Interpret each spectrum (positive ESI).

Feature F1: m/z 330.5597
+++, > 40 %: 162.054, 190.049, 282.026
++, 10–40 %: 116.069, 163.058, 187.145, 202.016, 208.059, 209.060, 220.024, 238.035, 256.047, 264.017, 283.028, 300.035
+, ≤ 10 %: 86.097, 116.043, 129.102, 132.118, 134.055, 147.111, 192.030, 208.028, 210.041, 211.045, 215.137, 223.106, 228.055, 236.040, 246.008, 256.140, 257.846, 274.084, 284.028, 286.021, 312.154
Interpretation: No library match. No formula scored well. Small ions: 116.069 C5H10NO2+, 86.097 C5H12N+. tR 2.2 min.

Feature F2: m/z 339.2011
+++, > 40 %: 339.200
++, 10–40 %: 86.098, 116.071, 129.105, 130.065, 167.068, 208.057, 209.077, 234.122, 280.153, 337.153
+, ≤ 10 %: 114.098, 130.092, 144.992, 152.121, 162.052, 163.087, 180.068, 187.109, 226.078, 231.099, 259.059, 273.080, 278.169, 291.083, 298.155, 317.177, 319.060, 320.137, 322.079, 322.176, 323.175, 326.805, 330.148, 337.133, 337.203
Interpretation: Ion formula probably C16H27N4O4+. This scan alone may not settle the call. tR 2.3 min.

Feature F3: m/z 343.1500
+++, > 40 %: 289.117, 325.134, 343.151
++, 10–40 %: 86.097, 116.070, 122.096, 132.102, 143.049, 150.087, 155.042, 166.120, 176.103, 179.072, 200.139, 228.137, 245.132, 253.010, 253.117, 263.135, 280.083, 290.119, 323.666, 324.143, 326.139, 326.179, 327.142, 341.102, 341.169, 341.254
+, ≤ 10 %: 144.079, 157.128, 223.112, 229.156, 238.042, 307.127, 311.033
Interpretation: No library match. No formula scored well. Neutral losses: 2 H2O to 307.127, 3 H2O to 289.117. Small ions: 122.096 C8H12N+, 116.070 C5H10NO2+, 86.097 C5H12N+. tR 2.1 min.

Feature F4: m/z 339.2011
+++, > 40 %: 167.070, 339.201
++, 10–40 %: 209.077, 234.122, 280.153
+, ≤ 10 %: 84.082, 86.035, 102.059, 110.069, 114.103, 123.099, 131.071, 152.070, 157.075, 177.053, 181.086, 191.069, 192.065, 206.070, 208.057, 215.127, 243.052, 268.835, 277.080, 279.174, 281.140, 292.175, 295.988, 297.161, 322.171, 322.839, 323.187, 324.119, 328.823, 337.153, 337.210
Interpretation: Likely formula C16H26N4O4 ([M+H]+, ion C16H27N4O4+). Confidence 0.79. tR 2.2 min.
Fragment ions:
- 84.082 C5H10N+
- 131.071 C6H11O3+
- 152.070 C8H10NO2+
- 157.075 C10H9N2+
- 167.070 C9H11O3+
- 177.053 C10H9O3+
- 181.086 C10H13O3+
- 191.069 C11H11O3+
- 192.065 C10H10NO3+
- 215.127 C11H19O4+
- 234.122 C12H16N3O2+
- 280.153 C15H22NO4+
- 339.201 precursor

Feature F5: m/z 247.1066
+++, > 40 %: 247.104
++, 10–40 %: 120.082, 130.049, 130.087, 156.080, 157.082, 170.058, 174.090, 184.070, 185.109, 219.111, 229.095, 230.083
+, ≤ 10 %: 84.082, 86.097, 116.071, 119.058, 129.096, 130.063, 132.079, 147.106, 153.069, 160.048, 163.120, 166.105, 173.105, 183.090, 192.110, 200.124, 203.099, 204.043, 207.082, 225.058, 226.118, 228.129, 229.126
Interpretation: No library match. Formula candidates: C13H15N2O3+ (score 0.91, explains 55%). Top candidate: [M+H]+ of C13H14N2O3. Assuming C13H15N2O3+: peaks explained: 229.095 C13H13N2O2+, 219.111 C12H15N2O2+, 183.090 C12H11N2+, 174.090 C11H12NO+, 173.105 C11H13N2+, 170.058 C11H8NO+, 156.080 C11H10N+, 153.069 C12H9+, 132.079 C9H10N+, 130.049 C5H8NO3+, 116.071 C5H10NO2+. Neutral losses: H2O to 229.095, CO to 219.111, CH2O2 + H2O to 183.090, C2H2O3 to 173.105. tR 2.1 min.

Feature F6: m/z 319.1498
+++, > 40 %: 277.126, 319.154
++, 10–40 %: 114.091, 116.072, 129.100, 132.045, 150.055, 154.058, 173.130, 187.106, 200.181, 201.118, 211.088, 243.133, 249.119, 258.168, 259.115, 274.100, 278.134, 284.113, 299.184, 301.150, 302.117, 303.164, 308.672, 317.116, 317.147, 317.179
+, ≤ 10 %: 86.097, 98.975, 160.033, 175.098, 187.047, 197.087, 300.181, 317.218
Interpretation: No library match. No formula scored well. Neutral losses: H2O + NH3 to 284.113, C8H13NO5 to 116.072. Small ions: 86.097 C5H12N+. tR 2.2 min.

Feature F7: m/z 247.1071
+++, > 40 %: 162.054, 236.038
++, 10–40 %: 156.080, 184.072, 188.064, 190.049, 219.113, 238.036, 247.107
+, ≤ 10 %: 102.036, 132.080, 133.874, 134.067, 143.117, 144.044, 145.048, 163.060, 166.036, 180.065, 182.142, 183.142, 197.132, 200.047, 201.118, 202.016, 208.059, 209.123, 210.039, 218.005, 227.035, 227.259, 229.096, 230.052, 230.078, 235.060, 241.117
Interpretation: Ion formula probably C13H15N2O3+. tR 2.1 min.

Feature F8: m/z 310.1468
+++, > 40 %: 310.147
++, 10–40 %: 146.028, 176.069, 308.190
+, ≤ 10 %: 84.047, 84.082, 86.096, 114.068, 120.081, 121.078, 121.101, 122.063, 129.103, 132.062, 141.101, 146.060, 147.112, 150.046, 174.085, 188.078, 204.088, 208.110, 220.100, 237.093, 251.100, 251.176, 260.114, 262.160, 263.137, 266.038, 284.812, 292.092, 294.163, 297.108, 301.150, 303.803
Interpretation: Ion formula probably C16H24NO3S+. This scan alone may not settle the call. tR 2.2 min.

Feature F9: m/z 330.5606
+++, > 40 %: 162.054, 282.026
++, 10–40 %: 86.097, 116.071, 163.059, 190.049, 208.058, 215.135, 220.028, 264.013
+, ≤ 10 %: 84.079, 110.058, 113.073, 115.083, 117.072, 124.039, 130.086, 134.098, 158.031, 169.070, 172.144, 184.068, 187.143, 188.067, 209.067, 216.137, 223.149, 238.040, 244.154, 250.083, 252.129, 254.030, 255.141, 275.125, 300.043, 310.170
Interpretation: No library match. No formula scored well. Small ions: 116.071 C5H10NO2+, 86.097 C5H12N+. tR 2.2 min.

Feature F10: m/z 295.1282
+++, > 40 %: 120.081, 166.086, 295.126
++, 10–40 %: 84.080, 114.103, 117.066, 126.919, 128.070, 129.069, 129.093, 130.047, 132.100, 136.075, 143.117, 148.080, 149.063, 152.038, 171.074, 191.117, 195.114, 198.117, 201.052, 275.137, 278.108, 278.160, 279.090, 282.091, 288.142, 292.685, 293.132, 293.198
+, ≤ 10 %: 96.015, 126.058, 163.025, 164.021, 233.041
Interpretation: Likely formula C14H18N2O5 ([M+H]+, ion C14H19N2O5+). Class: Carboxylic acids and derivatives. Confidence 0.87. tR 2.1 min.
Fragment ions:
- 84.080 C5H10N+
- 117.066 C4H9N2O2+
- 120.081 C8H10N+
- 128.070 C6H10NO2+
- 129.069 C10H9+
- 132.100 C6H14NO2+
- 136.075 C8H10NO+
- 143.117 C7H15N2O+
- 166.086 C9H12NO2+
- 191.117 C11H15N2O+
- 295.126 precursor
Possible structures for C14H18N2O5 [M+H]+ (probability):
- Glutamylphenylalanine, NC(CCC(=O)NC(Cc1ccccc1)C(=O)O)C(=O)O, p=0.26
- CC(=O)NC(CO)C(=O)NC(Cc1ccccc1)C(=O)O, p=0.05
- something else, p=0.69

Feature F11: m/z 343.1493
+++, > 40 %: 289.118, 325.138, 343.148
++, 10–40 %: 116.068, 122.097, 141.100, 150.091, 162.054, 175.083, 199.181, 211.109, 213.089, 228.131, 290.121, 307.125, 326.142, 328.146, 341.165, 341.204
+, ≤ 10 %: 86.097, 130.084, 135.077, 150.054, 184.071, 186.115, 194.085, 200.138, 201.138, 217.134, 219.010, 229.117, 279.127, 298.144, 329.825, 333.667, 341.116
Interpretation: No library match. No formula scored well. Neutral losses: H2O to 325.138, 3 H2O to 289.118, C5H8O4 to 211.109. Small ions: 122.097 C8H12N+, 86.097 C5H12N+. tR 2.1 min.

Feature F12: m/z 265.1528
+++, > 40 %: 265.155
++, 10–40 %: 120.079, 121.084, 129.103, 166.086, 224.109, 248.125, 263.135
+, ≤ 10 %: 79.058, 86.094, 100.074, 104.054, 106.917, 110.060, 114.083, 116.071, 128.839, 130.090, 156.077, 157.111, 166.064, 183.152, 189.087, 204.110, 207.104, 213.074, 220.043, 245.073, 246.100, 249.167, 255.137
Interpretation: Ion formula probably C14H21N2O3+. tR 2.3 min.

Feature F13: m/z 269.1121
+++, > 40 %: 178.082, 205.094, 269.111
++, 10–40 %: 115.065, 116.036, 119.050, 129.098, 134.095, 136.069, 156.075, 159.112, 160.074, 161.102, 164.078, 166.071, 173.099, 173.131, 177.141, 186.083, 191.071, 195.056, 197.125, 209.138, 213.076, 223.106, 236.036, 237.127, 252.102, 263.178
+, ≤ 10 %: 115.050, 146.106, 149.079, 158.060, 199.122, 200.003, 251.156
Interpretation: Ion formula probably C12H17N2O5+. This scan alone may not settle the call. Confidence 0.78. tR 2.2 min.
Fragment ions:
- 115.050 C4H7N2O2+
- 119.050 C8H7O+
- 134.095 C9H12N+
- 149.079 C6H13O4+
- 158.060 C10H8NO+
- 160.074 C10H10NO+
- 166.071 C5H12NO5+
- 213.076 C10H13O5+
- 223.106 C11H15N2O3+
- 269.111 precursor

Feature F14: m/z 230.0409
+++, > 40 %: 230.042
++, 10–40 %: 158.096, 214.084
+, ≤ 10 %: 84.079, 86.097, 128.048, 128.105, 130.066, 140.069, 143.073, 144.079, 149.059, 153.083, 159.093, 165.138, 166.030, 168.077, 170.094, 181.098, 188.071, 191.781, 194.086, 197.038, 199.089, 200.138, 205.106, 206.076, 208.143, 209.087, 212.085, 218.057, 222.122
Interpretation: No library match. No formula scored well. tR 2.2 min.

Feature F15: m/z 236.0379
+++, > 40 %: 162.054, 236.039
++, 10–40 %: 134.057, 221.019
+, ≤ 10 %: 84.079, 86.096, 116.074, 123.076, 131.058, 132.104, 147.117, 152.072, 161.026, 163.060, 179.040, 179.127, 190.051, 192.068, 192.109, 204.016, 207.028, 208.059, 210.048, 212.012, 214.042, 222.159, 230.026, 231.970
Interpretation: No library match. Formula candidates: C11H10NO3S+ (score 0.08, explains 34%). tR 2.2 min.

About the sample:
Organism: Mus musculus
Acquired on: maXis
Preparation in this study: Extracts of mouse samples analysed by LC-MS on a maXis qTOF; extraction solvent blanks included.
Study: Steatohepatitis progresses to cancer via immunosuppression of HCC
Keywords: HCC, NAFLD, NASH
